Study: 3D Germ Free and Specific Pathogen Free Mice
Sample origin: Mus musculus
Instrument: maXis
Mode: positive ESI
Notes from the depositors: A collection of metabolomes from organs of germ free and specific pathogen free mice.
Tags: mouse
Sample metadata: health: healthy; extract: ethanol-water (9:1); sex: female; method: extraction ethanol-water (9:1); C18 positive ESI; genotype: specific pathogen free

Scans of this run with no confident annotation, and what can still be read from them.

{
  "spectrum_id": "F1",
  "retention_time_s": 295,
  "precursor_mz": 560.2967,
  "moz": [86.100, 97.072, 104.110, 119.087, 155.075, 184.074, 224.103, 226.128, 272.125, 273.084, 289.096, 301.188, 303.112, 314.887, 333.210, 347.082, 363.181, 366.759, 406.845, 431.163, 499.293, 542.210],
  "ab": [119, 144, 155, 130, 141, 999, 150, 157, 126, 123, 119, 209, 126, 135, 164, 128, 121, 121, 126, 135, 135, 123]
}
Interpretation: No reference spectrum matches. No confident formula. By mass alone: 119.087 C9H11+.

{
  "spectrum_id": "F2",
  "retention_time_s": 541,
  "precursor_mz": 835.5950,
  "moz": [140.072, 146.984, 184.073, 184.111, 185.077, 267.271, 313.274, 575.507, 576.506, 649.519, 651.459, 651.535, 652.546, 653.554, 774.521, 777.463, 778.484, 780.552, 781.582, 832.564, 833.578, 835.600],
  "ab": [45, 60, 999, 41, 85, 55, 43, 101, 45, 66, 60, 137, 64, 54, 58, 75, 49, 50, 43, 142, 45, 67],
  "ion": ["", "C4H4O4P+", "", "C13H14N+", "", "", "C19H37O3+", "", "", "", "", "", "", "", "", "", "", "C44H79NO8P+ loss of C3H5N", "C44H82N2O7P+ loss of C3H2O", "", "", "precursor"]
}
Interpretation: C47H84N2O8P+; most likely C47H83N2O8P as [M+H]+. No structure assigned. Likely class: Glycerophospholipids. (p = 0.77)

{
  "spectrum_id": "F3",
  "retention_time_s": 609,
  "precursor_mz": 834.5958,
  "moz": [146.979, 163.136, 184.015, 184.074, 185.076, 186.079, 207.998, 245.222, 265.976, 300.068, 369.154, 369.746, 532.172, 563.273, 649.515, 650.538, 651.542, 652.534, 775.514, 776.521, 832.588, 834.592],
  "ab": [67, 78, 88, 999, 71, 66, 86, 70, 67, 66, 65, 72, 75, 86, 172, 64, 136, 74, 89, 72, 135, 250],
  "ion": ["", "", "C7H7NO3P+", "", "", "", "", "", "", "", "", "", "", "", "", "", "", "", "", "C44H75NO8P+ loss of C4H10", "", ""]
}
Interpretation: Probably PC 40:6, C48H84NO8P, as [M+H]+. (p = 0.74)

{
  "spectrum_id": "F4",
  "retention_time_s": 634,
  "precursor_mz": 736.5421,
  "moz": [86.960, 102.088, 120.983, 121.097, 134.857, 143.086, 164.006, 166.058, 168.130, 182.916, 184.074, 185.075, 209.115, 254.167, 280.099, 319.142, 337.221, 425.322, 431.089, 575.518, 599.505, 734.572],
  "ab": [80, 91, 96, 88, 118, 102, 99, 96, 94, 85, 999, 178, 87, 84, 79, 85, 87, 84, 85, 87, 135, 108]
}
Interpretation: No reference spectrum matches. No confident formula. By mass alone: 143.086 C11H11+, 121.097 C4H13N2O2+.
